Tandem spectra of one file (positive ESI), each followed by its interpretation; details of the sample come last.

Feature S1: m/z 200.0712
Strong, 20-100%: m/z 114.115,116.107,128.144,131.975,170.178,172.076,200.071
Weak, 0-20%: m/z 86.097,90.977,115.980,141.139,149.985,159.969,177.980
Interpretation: Tentative composition C12H10NO2+. This spectrum alone may not be enough to confirm it. Some main peaks are unassigned, so the spectrum may be mixed. Eluted at 8.3 min.

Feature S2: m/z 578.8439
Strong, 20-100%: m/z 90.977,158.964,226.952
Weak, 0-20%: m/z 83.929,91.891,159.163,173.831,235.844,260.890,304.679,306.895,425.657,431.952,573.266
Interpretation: Likely inorganic or metal-containing ion. Eluted at 8.3 min.

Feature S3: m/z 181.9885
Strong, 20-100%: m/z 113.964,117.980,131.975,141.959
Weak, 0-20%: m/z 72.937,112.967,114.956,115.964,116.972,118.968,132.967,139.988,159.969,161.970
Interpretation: Likely inorganic or metal-containing ion. Eluted at 8.3 min.

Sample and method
Organism: Homo sapiens
MS platform: Q Exactive
Study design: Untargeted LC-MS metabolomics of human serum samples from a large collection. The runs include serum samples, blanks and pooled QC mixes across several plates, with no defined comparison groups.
Sample metadata: material: serum
Dataset: U19 T1000 Serum Untargeted Metabolomics
Keywords: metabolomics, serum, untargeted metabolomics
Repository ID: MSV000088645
